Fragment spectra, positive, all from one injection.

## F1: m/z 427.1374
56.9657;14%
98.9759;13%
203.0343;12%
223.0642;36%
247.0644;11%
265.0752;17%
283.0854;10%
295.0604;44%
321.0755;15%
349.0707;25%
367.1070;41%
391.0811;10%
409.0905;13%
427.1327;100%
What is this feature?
No formula scored well. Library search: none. CE 27.5.

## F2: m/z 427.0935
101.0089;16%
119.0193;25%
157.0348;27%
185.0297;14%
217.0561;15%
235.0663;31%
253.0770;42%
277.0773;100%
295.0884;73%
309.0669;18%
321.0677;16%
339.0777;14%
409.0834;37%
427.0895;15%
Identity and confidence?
Precursor loses H2O to 409.0834. No formula scored well. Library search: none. CE 27.5.

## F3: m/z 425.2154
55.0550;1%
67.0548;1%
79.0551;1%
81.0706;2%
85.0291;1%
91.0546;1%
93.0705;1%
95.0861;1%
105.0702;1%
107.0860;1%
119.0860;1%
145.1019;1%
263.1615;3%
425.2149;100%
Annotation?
Precursor loses C6H10O5 to 263.1615. By mass alone: 145.1019 C11H13+, 119.0860 C9H11+, 107.0860 C8H11+, 105.0702 C8H9+, 95.0861 C7H11+, 93.0705 C7H9+, 91.0546 C7H7+. Commonly read as 91.0546 (benzyl or tropylium), though other structures fit. No formula scored well. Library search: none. CE 27.5.

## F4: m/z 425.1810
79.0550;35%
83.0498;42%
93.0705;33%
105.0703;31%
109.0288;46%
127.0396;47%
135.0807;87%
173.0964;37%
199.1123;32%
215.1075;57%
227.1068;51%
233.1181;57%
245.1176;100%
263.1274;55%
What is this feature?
Precursor loses C6H10O5 to 263.1274, C6H12O6 to 245.1176. By mass alone: 135.0807 C9H11O+, 127.0396 C6H7O3+, 109.0288 C6H5O2+, 105.0703 C8H9+, 93.0705 C7H9+. No formula scored well. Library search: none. CE 27.5.

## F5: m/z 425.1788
67.0549;3%
69.0343;3%
79.0549;4%
81.0707;12% <C6H9+>
85.0290;4% <C4H5O2+>
95.0863;6% <C7H11+>
105.0704;3%
149.0235;9% <C8H5O3+>
167.0339;9% <C8H7O4+>
245.0641;5% <C8H14NaO7+>
263.1258;14% <C13H20NaO4+>
269.0815;5% <C16H13O4+>
289.0532;100% <C9H14NaO9+>
425.1781;16% <precursor>
Best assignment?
Ion formula probably C19H30NaO9+. Likely class: Prenol lipids. CE 27.5.
Ranked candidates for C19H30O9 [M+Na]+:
CC(C)=CCCC(C)=CCOC1OC(COC(=O)CC(=O)O)C(O)C(O)C1O (0.07)
C=CC(C)(CCC=C(C)C)OC1OC(COC(=O)CC(=O)O)C(O)C(O)C1O (0.04)
not listed (0.89)

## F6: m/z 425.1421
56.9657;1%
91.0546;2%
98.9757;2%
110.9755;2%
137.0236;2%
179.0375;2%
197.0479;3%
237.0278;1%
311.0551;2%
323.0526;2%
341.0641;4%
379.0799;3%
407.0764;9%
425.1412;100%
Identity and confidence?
By mass alone: 91.0546 C7H7+. Commonly read as 91.0546 (benzyl or tropylium), though other structures fit. No formula scored well. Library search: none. CE 27.5.

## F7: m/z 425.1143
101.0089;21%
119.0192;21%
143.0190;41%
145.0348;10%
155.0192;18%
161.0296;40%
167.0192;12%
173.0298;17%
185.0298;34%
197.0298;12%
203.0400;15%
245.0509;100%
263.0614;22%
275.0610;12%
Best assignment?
Precursor loses C6H10O5 to 263.0614, C6H12O6 to 245.0509, C12H20O10 to 101.0089. Tentative formulas, best first: C20H22N2NaO5S+ 0.11. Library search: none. CE 27.5.

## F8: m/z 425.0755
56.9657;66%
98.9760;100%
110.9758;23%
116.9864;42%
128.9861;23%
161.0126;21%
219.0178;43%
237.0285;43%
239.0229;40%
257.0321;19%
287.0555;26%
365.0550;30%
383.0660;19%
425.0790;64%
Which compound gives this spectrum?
Reads as calcium adduct ion (CaC17H21O10+). CE 27.5.

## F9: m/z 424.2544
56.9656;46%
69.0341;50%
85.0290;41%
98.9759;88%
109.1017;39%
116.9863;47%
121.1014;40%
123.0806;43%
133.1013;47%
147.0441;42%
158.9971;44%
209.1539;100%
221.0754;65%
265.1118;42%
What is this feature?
By mass alone: 133.1013 C10H13+, 123.0806 C8H11O+, 121.1014 C9H13+, 109.1017 C8H13+. No formula scored well. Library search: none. CE 27.5.

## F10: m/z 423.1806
67.0551;41% <C5H7+>
69.0708;26% <C5H9+>
79.0550;16% <C6H7+>
81.0706;26% <C6H9+>
91.0550;20% <C7H7+>
93.0704;17% <C7H9+>
109.1016;21% <C8H13+>
147.0443;44% <C9H7O2+>
195.0292;13% <C9H7O5+>
235.0602;100% <C12H11O5+>
283.0603;13% <C16H11O5+>
311.0556;56% <C17H11O6+>
355.1181;50% <C20H19O6+ (C5H8 lost)>
367.1175;63% <C21H19O6+ (C4H8 lost)>
Annotation?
Ion C25H27O6+, likely [M+H]+ of C25H26O6; structure open. CE 27.5.
Ranked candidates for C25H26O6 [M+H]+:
Glyurallin B, CC(C)=CCc1cc(-c2coc3c(CC=C(C)C)c(O)cc(O)c3c2=O)cc(O)c1O (0.15)
Mulberrin, CC(C)=CCc1c(-c2ccc(O)cc2O)oc2c(CC=C(C)C)c(O)cc(O)c2c1=O (0.06)
Cudraflavone C, CC(C)=CCc1c(O)cc2oc(-c3ccc(O)cc3O)c(CC=C(C)C)c(=O)c2c1O (0.06)
Isoangustone A, CC(C)=CCc1cc(-c2coc3cc(O)c(CC=C(C)C)c(O)c3c2=O)cc(O)c1O (0.04)
2'-Hydroxyisolupalbigenin, CC(C)=CCc1c(O)ccc(-c2coc3c(CC=C(C)C)c(O)cc(O)c3c2=O)c1O (0.04)
not listed (0.65)

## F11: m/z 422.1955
55.0187;8% <C3H3O+>
55.0552;23% <C4H7+>
58.9959;5% <C2H3S+>
83.0862;28% <C6H11+>
84.0451;14% <C4H6NO+>
104.0170;15% <C3H6NOS+>
116.0168;31% <C4H6NOS+>
129.0657;5% <C5H9N2O2+>
158.0272;100% <C6H8NO2S+>
159.0842;23% <C8H15OS+>
176.0378;67% <C6H10NO3S+>
276.1266;47% <C12H22NO4S+>
293.1532;22% <C12H25N2O4S+>
333.1487;10% <C14H25N2O5S+ (C3H7NO2 lost)>
Which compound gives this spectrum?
Ion C17H32N3O7S+, likely [M+H]+ of C17H31N3O7S; structure open. CE 27.5.

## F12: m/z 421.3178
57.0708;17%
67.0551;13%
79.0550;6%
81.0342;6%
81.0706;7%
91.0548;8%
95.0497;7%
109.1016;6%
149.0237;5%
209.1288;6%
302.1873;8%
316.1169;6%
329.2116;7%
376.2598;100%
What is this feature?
Precursor loses C2H7N to 376.2598. By mass alone: 109.1016 C8H13+, 95.0497 C6H7O+, 91.0548 C7H7+. Tentative formulas, best first: C23H41N4O3+ 0.35. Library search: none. CE 27.5.

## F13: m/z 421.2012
69.0708;26% <C5H9+>
133.0650;26% <C9H9O+>
161.0236;26% <C9H5O3+>
161.0599;42% <C10H9O2+>
179.0341;43% <C9H7O4+>
191.0343;20% <C10H7O4+>
221.0810;18% <C12H13O4+>
229.0863;52% <C14H13O3+>
231.0654;18% <C13H11O4+>
247.0969;42% <C14H15O4+>
249.0762;96% <C13H13O5+>
363.1596;13% <C23H23O4+ (C3H6O lost)>
365.1387;100% <C22H21O5+ (C4H8 lost)>
421.2018;78% <precursor>
Best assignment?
Ion C26H29O5+, likely [M+H]+ of C26H28O5; structure open. CE 27.5.
Ranked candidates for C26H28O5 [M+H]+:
Gangetin, COc1c2c(cc3c1C1Oc4c(ccc(O)c4CC=C(C)C)C1CO3)OC(C)(C)C=C2 (0.21)
not listed (0.79)

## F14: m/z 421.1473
67.0551;22% <C5H7+>
79.0550;14% <C6H7+>
81.0342;9% <C5H5O+>
81.0707;13% <C6H9+>
91.0548;12% <C7H7+>
93.0704;11% <C7H9+>
95.0498;14% <C6H7O+>
95.0862;9% <C7H11+>
105.0704;9% <C8H9+>
109.1016;13% <C8H13+>
329.2116;17%
377.1580;14% <C18H26NaO7+ (CO2 lost)>
403.2480;12%
421.1472;100% <precursor>
What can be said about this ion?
Ion formula probably C19H26NaO9+. CE 27.5.

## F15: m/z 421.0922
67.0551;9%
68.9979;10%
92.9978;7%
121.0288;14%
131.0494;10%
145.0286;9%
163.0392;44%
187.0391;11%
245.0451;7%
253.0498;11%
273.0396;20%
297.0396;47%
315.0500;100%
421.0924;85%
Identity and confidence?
Tentative formulas, best first: C23H17O8+ 0.87. Top candidate: [M+H]+ of C23H16O8. Under C23H17O8+: peaks explained: 315.0500 C16H11O7+, 297.0396 C16H9O6+, 273.0396 C14H9O6+, 253.0498 C15H9O4+, 245.0451 C13H9O5+, 187.0391 C11H7O3+, 163.0392 C9H7O3+, 145.0286 C9H5O2+, 131.0494 C9H7O+, 121.0288 C7H5O2+, 68.9979 C3HO2+, 67.0551 C5H7+. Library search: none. CE 27.5.

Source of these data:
Study organism: Rhynchosia volubilis
Acquired on: Q Exactive
Data set: Reference metabolome of Rhynchosia volubilis, several tissues, redundant spectra removed
